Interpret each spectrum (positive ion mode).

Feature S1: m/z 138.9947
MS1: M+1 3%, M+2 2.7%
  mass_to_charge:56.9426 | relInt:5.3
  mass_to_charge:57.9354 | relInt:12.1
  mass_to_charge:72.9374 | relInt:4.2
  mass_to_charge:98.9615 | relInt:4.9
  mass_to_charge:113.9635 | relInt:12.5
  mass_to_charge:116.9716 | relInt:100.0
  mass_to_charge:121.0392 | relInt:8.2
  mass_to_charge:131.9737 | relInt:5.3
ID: Likely inorganic or metal-containing ion. Retention time: 12.8 min. Collision energy 30.

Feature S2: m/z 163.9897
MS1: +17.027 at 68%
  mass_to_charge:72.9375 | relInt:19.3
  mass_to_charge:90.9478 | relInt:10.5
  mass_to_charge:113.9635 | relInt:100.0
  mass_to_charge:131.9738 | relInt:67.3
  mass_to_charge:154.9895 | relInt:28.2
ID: Likely inorganic or metal-containing ion. Retention time: 12.8 min. Collision energy 30.

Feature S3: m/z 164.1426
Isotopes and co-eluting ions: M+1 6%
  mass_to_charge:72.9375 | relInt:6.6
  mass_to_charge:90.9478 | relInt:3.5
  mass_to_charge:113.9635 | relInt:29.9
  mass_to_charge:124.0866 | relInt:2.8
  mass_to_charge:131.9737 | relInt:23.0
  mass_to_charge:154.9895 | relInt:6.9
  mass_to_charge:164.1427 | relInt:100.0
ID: Likely inorganic or metal-containing ion. Retention time: 12.9 min. Collision energy 30.

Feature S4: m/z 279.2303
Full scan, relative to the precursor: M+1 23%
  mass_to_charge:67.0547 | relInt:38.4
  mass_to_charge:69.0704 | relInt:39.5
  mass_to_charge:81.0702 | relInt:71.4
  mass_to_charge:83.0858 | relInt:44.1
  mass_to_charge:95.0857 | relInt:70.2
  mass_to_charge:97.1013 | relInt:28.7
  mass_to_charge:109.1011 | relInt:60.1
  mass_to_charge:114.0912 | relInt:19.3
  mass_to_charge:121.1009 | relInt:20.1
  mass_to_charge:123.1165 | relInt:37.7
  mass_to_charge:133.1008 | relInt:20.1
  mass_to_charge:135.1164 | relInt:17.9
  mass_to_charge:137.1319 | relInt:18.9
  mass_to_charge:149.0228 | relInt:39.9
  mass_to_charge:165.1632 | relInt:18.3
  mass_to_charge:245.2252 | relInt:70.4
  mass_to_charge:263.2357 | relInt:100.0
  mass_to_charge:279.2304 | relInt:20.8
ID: Ion formula C18H31O2+; adduct and structure open. Retention time: 12.9 min. Collision energy 30.

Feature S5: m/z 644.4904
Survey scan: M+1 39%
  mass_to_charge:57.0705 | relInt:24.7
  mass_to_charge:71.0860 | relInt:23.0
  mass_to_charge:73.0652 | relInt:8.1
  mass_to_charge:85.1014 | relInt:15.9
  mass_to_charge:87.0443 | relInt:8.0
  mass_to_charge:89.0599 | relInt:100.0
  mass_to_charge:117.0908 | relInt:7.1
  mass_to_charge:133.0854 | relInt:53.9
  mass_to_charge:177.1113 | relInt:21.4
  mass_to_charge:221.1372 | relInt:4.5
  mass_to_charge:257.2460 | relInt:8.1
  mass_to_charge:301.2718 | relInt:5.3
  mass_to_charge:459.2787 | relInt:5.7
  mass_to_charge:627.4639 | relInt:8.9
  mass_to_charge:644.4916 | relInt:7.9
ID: [M+NH4]+ of C32H66O11; a weak lead is CCCCCCCCCCCCOCCOCCOCCOCCOCCOCCOCCOCCOCCOCCO or something close to it. Likely class: Organooxygen compounds. Retention time: 13.1 min. Collision energy 30.
Structure candidates for C32H66O11 [M+NH4]+, most likely first: CCCCCCCCCCCCOCCOCCOCCOCCOCCOCCOCCOCCOCCOCCO: 0.53 | not listed: 0.47

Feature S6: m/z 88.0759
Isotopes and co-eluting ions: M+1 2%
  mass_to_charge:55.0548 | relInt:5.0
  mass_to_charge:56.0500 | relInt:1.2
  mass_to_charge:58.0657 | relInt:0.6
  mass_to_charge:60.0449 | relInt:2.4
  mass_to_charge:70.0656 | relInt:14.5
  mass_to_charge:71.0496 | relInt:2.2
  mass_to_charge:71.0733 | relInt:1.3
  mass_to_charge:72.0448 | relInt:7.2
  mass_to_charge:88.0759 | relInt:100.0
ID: Ion C4H10NO+, likely [M+H]+ of C4H9NO; structure open. Retention time: 13.1 min. Collision energy 30.
Structure candidates for C4H9NO [M+H]+, most likely first: Dimethylacetamide, CC(=O)N(C)C: 0.32 | Isobutyramide, CC(C)C(N)=O: 0.13 | Butyramide, CCCC(N)=O: 0.07 | 2-methylazetidin-2-ol, CC1(O)CCN1: 0.06 | 2-amino-2-methylcyclopropan-1-ol, CC1(N)CC1O: 0.04 | not listed: 0.38

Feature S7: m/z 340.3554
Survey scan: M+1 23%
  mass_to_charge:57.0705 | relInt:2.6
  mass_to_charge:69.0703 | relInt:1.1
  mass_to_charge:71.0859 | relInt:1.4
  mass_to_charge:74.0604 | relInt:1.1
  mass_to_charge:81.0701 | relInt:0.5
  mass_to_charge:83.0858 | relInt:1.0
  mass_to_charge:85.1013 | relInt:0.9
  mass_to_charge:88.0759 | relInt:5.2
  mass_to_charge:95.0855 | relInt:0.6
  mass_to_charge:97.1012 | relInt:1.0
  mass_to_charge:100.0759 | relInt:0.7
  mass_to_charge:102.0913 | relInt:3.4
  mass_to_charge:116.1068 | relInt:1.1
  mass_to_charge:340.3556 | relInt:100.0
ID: [M+H]+ of C22H45NO; a weak lead is Docosanamide, CCCCCCCCCCCCCCCCCCCCCC(N)=O or something close to it. Retention time: 13.1 min. Collision energy 30.
Structure candidates for C22H45NO [M+H]+, most likely first: Docosanamide, CCCCCCCCCCCCCCCCCCCCCC(N)=O: 0.65 | not listed: 0.35

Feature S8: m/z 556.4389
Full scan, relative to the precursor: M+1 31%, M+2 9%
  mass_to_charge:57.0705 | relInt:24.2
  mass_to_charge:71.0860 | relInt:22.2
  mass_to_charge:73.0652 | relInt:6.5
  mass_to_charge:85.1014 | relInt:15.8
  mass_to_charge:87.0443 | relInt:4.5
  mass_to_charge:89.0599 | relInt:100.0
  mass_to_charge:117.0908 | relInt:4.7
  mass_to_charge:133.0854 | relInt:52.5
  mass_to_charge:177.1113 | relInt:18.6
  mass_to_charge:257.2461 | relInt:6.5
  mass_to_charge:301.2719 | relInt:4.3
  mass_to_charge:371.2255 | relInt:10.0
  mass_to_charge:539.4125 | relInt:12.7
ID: [M+NH4]+ of C28H58O9; probably Octaethylene glycol monododecyl ether, CCCCCCCCCCCCOCCOCCOCCOCCOCCOCCOCCOCCO or a near isomer. Likely class: Organooxygen compounds. Retention time: 13.1 min. Collision energy 30.
Structure candidates for C28H58O9 [M+NH4]+, most likely first: Octaethylene glycol monododecyl ether, CCCCCCCCCCCCOCCOCCOCCOCCOCCOCCOCCOCCO: 0.73 | not listed: 0.27

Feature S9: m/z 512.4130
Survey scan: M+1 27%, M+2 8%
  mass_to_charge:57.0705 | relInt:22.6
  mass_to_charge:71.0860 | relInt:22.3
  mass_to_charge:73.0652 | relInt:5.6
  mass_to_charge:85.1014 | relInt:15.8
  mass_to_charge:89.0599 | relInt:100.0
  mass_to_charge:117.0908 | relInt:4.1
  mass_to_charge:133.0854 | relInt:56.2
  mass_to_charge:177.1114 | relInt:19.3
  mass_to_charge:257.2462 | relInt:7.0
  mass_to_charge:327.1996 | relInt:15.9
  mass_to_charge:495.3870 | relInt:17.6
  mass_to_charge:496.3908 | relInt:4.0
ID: [M+NH4]+ of C26H54O8; a weak lead is Dodecylheptaglycol, CCCCCCCCCCCCOCCOCCOCCOCCOCCOCCOCCO or something close to it. Retention time: 13.1 min. Collision energy 30.
Structure candidates for C26H54O8 [M+NH4]+, most likely first: Dodecylheptaglycol, CCCCCCCCCCCCOCCOCCOCCOCCOCCOCCOCCO: 0.53 | not listed: 0.47

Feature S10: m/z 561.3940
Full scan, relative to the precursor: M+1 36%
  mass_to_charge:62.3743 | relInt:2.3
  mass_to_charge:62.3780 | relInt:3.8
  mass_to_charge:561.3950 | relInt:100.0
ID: Ion formula C28H58NaO9+; adduct and structure open. This ion alone may not settle the call. Retention time: 13.1 min. Collision energy 30.

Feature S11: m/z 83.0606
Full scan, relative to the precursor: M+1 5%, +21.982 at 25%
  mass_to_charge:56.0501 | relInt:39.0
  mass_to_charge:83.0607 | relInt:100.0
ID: Ion C4H7N2+, likely [M+H]+ of C4H6N2; structure open. Retention time: 13.1 min. Collision energy 30.
Structure candidates for C4H6N2 [M+H]+, most likely first: Fomepizole, Cc1cn[nH]c1: 0.23 | 4-methylimidazole, Cc1cnc[nH]1: 0.06 | 1-Methylimidazole, Cn1ccnc1: 0.05 | 2-Methylimidazole, Cc1ncc[nH]1: 0.04 | not listed: 0.62

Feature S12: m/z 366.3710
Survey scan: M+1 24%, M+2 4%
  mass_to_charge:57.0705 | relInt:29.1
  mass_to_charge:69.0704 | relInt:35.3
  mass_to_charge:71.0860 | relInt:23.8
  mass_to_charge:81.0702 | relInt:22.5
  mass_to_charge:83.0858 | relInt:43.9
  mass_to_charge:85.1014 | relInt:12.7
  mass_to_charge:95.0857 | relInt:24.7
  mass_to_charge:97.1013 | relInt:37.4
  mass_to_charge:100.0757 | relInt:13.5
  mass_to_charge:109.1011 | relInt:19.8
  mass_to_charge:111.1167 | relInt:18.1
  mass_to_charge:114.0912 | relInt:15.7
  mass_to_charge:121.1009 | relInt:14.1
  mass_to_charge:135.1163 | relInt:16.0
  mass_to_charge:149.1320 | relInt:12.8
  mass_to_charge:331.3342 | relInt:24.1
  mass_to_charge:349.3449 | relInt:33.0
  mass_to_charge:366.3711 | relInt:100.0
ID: Ion C24H48NO+, likely [M+H]+ of C24H47NO; structure open. Likely class: Fatty Acyls. Retention time: 13.1 min. Collision energy 30.

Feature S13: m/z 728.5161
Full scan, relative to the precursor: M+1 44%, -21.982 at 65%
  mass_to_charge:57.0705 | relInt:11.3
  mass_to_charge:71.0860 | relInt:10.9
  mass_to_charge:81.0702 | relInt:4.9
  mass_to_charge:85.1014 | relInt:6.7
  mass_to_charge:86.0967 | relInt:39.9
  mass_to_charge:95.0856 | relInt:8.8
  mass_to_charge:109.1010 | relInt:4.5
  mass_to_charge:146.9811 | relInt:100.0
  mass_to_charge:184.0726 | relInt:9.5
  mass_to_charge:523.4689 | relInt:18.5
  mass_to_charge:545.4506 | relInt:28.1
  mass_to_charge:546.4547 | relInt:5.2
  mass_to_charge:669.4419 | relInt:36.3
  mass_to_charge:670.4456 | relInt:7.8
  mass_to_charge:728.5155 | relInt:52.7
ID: Ion C38H76NNaO8P+, likely [M+Na]+ of C38H76NO8P; structure open. Likely class: Glycerophospholipids. Retention time: 13.2 min. Collision energy 30.

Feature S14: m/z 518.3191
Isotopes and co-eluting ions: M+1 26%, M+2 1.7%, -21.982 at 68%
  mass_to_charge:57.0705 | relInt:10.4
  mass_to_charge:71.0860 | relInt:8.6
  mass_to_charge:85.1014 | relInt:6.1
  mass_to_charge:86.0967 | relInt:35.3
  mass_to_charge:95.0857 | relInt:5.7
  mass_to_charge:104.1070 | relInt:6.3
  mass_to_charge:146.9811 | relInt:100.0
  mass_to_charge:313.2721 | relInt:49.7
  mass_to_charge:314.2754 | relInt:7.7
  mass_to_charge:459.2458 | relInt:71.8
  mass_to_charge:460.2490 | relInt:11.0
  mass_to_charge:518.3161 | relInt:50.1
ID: By mass alone: 104.1070 C5H14NO+, 86.0967 C5H12N+, 71.0860 C5H11+. Retention time: 13.2 min. Collision energy 30.

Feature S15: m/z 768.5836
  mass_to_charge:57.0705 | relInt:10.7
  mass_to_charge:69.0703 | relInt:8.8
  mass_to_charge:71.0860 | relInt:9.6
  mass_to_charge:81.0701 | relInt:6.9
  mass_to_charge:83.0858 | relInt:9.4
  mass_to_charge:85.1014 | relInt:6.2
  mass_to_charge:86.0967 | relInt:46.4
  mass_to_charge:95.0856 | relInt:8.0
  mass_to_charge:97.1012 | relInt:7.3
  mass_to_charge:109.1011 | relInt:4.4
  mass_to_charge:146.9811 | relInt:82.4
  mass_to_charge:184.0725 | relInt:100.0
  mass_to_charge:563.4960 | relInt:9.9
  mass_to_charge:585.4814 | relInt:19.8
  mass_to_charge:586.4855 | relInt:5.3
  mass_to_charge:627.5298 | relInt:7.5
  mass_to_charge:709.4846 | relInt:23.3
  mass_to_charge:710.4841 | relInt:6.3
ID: Best ion formula, uncertain: C44H83NO7P+. Likely class: Glycerophospholipids. The spectrum may be mixed. Retention time: 13.2 min. Collision energy 30.

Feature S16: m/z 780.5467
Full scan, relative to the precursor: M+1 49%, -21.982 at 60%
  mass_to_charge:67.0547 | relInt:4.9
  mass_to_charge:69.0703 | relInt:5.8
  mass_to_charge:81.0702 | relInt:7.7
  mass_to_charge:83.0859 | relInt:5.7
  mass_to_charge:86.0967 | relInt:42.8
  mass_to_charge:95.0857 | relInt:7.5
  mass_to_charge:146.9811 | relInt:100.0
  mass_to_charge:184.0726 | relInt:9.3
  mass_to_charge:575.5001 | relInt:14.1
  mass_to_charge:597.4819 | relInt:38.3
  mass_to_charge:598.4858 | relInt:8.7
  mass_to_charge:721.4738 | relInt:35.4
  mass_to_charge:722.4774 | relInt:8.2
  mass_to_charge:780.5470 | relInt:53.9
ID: Ion C42H80NNaO8P+, likely [M+Na]+ of C42H80NO8P; structure open. Likely class: Glycerophospholipids. Retention time: 13.2 min. Collision energy 30.

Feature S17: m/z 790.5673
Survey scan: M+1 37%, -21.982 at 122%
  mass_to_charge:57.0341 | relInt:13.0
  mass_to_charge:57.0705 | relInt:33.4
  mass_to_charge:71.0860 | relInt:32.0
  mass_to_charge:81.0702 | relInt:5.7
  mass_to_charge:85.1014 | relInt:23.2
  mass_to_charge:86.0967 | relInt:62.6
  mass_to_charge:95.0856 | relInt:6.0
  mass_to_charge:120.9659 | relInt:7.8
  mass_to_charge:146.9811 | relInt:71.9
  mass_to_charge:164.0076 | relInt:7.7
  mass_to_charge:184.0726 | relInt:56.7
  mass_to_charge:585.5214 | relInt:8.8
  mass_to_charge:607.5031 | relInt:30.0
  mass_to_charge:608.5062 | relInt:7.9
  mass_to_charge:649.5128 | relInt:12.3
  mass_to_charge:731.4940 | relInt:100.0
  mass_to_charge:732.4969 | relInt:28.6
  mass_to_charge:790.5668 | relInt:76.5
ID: Best ion formula, uncertain: C44H82NNaO7P+. Likely class: Glycerophospholipids. Retention time: 13.2 min. Collision energy 30.

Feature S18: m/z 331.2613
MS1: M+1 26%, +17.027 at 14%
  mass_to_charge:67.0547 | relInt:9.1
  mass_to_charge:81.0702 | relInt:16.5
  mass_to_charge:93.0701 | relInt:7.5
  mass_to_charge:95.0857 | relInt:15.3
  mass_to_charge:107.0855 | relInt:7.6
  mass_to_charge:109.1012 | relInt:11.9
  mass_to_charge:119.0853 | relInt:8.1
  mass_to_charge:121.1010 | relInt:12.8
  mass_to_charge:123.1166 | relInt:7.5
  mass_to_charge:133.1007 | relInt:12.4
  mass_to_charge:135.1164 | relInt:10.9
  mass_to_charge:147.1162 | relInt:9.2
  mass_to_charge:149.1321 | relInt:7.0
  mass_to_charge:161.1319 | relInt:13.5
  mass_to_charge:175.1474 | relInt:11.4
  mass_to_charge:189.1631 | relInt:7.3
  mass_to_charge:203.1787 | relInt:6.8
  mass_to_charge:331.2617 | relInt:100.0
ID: A weak lead: FA 22:4;O, C22H36O3, [M+H-H2O]+. Retention time: 13.3 min. Collision energy 30.

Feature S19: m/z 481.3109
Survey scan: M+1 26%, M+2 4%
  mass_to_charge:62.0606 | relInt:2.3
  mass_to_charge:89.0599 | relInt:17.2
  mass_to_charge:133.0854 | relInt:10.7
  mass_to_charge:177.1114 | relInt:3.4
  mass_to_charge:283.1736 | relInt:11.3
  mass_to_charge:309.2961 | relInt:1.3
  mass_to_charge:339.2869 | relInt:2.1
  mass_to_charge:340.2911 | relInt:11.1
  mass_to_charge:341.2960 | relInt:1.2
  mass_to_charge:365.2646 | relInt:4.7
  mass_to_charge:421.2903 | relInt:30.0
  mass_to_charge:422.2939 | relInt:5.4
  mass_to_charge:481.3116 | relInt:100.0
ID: Best ion formula, uncertain: C25H46NaO7+. This spectrum alone may not be enough to confirm it. Retention time: 13.3 min. Collision energy 30.

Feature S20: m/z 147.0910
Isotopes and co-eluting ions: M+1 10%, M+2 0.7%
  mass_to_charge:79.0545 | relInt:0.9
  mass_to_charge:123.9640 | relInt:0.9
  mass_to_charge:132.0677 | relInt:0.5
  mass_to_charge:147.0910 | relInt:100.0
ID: Ion C9H11N2+, likely [M+H]+ of C9H10N2; structure open. Retention time: 13.3 min. Collision energy 30.
Structure candidates for C9H10N2 [M+H]+, most likely first: Dimethylbenzimidazole, Cc1cc2nc[nH]c2cc1C: 0.13 | 2,6-dimethyl-1H-benzimidazole, Cc1ccc2nc(C)[nH]c2c1: 0.13 | 2,4-dimethyl-1H-benzimidazole, Cc1nc2c(C)cccc2[nH]1: 0.04 | 1,2-dimethylbenzimidazole, Cc1nc2ccccc2n1C: 0.03 | not listed: 0.67

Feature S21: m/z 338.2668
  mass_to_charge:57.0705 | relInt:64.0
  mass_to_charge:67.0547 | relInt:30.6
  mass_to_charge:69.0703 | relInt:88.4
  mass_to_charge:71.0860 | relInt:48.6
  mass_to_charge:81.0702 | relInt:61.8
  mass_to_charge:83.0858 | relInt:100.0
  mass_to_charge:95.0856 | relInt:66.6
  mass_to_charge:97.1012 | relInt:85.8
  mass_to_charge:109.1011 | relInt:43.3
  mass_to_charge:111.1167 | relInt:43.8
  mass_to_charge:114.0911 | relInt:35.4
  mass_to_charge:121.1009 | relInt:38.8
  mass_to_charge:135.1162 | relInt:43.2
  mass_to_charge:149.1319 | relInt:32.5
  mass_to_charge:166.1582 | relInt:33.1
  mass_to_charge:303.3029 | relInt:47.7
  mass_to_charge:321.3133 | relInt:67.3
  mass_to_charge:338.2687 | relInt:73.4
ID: Best ion formula, uncertain: C20H36NO3+. This spectrum alone may not be enough to confirm it. The spectrum may be mixed. Retention time: 13.4 min. Collision energy 30.

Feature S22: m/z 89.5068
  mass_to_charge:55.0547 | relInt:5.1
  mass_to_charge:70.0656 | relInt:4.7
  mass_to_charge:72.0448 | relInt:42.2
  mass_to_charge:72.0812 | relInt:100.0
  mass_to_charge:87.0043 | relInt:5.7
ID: Not annotated. Retention time: 13.4 min. Collision energy 30.

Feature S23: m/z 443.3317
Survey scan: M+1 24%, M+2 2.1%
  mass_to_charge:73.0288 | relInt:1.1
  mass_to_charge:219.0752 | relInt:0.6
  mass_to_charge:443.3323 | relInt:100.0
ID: Ion C23H48NaO6+, likely [M+Na]+ of C23H48O6; structure open. Likely class: Organooxygen compounds. This ion alone may not settle the call. Retention time: 13.4 min. Collision energy 30.

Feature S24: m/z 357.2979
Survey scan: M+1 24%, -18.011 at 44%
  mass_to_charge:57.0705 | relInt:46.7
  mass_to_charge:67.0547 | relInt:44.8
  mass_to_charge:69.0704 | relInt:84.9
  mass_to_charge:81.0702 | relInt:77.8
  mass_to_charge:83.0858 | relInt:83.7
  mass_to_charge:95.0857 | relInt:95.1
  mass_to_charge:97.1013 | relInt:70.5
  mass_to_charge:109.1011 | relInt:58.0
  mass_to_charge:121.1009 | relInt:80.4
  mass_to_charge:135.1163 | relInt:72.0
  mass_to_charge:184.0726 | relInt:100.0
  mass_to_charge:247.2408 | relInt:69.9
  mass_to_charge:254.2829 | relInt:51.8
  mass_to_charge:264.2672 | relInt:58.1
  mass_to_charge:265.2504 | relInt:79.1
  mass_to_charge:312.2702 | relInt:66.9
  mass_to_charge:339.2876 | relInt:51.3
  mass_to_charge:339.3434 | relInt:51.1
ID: Losses from the precursor: H2O to 339.2876. By mass alone: 95.0857 C7H11+, 83.0858 C6H11+, 69.0704 C5H9+. Retention time: 13.4 min. Collision energy 30.

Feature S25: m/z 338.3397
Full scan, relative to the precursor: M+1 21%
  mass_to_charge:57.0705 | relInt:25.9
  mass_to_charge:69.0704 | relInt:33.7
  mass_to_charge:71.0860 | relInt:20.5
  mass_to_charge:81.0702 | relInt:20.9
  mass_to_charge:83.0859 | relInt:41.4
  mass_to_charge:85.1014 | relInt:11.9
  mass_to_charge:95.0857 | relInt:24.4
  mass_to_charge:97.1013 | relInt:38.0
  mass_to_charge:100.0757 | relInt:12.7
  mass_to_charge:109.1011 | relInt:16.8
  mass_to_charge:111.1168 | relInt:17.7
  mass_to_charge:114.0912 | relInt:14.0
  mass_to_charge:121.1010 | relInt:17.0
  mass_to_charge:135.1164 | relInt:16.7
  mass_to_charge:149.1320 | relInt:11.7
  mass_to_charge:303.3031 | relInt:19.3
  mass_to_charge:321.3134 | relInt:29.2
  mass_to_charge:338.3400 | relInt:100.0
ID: A weak lead: FA 22:1 amide, C22H43NO, [M+H]+. Retention time: 13.4 min. Collision energy 30.

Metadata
Source: Homo sapiens
Strain: RKO
Method: positive mode, HSS T3 reversed phase
Time: 72 h pyruvate deprivation
Treatment: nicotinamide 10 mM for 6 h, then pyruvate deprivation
Material: colorectal cancer cells
Sample: sample source: cell
Data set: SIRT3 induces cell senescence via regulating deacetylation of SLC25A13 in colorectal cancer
